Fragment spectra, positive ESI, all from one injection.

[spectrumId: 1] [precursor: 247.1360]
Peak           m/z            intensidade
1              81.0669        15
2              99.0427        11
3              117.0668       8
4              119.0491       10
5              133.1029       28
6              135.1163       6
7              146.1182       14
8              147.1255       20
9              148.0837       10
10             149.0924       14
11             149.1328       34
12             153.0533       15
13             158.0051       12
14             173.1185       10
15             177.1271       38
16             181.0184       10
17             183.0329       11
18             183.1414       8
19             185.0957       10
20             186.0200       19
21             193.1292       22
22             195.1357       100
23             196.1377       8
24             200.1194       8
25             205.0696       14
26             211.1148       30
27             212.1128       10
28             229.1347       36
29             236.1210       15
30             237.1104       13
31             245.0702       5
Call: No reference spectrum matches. Formula: undetermined. Neutral losses: 2 H2O to 211.1148. Observed at 3.7 min.

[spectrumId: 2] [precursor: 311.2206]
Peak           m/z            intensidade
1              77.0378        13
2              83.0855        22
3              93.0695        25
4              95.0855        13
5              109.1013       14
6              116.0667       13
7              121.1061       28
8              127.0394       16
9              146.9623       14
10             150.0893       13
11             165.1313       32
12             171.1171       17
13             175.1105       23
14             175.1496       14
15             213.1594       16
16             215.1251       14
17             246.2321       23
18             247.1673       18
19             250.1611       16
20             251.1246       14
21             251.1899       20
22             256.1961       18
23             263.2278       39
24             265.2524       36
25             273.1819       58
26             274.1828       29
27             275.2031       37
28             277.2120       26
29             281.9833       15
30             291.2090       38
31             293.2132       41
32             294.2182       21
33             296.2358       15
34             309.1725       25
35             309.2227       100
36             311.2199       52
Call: Best ion formula, uncertain: C18H31O4+. Some main peaks are unassigned, so the spectrum may be mixed. Observed at 4.2 min.

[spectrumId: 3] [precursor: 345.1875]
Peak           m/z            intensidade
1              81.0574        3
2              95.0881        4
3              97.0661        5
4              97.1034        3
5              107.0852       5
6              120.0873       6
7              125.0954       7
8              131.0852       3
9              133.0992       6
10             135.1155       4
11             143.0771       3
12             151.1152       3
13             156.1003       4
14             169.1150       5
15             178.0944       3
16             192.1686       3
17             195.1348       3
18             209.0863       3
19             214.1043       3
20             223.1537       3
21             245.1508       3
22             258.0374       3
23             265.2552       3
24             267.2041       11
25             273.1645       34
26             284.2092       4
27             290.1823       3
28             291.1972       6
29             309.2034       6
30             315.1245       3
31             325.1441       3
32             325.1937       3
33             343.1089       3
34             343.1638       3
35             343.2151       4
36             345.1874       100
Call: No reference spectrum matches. Formula: undetermined. Small ions: 131.0852 C10H11+, 107.0852 C8H11+. Observed at 3.6 min.

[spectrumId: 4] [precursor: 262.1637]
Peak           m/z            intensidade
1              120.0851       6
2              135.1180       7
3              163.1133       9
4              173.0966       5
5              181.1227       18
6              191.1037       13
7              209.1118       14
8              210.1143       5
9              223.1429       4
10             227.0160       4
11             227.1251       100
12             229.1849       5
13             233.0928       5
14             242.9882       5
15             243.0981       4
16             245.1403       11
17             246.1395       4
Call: The ion is C12H24NO5+. Observed at 3.6 min.

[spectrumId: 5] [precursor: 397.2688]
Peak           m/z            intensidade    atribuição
1              116.0730       4
2              124.0723       3
3              161.1362       3
4              177.1371       18
5              184.1343       3
6              202.1270       4
7              209.1092       5
8              213.1233       18             C10H17N2O3+ (C11H20O2 lost)
9              218.1007       4              C9H16NO5+ (C12H21N lost)
10             223.1413       4
11             225.0733       3
12             226.1815       4
13             227.1168       29
14             228.1217       6
15             239.0824       3
16             245.2847       3
17             246.1735       3
18             255.1108       13             C12H17NO5+•
19             256.1067       5
20             263.1868       3
21             283.1101       11
22             300.1071       4
23             307.1701       3
24             311.2166       3
25             342.1824       3
26             343.2083       3
27             343.2377       4              C21H31N2O2+ (3 H2O lost)
28             361.2478       17             C21H33N2O3+ (2 H2O lost)
29             362.2537       8
30             365.1201       4
31             379.2587       40             C21H35N2O4+ (H2O lost)
32             380.2646       6
33             382.1384       3
34             395.1525       3
35             395.2321       4
36             397.2675       100            C21H37N2O5+ precursor
Call: Best ion formula, uncertain: C21H37N2O5+. Observed at 3.6 min.

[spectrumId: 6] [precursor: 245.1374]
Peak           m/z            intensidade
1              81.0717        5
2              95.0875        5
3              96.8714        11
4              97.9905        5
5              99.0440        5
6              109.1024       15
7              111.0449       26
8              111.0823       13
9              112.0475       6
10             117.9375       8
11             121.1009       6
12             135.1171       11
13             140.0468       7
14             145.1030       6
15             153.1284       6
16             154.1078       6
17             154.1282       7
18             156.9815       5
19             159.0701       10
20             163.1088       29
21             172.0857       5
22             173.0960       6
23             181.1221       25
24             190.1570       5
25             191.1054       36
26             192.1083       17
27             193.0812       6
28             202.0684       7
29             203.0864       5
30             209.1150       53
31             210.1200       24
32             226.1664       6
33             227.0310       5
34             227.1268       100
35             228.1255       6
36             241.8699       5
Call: The ion is C12H21O5+. Observed at 3.6 min.

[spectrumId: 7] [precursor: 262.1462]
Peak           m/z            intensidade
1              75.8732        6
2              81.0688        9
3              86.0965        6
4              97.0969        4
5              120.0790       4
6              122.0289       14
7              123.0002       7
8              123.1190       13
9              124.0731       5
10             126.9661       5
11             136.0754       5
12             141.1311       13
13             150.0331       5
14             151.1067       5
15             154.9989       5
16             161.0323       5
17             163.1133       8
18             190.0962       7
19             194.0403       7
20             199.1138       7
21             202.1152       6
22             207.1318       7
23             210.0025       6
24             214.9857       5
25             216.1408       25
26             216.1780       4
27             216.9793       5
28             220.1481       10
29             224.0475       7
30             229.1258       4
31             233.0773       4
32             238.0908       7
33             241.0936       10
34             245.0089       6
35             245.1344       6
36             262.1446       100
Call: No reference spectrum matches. Formula: undetermined. Neutral losses: CH2O2 to 216.1408. Small ions: 151.1067 C5H15N2O3+, 86.0965 C5H12N+, 81.0688 C6H9+. Possible markers: 86.0965 (leucine or isoleucine immonium). Observed at 3.5 min.

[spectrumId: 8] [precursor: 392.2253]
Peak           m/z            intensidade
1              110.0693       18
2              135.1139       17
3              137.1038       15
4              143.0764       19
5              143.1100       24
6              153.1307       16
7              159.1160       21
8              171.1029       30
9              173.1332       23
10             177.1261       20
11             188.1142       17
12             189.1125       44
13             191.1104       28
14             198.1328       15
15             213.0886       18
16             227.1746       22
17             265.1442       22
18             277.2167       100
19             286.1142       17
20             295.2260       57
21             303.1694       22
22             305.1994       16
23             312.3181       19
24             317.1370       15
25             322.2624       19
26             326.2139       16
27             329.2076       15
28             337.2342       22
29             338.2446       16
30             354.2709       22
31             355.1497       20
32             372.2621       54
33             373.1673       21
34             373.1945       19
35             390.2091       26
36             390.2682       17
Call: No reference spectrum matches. Formula: undetermined. Small ions: 159.1160 C12H15+. Observed at 4.0 min.

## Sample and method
Species: Mus musculus
Acquired on: maXis
This injection: method: reverse phase C18, ESI positive, maXis Impact HD; genotype: wild type; extract: ethanol-water (9:1); antibiotics: none; strain: C57Bl/6; health: obese only; time: 6 months; treatment: high-fat diet; material: feces
Title: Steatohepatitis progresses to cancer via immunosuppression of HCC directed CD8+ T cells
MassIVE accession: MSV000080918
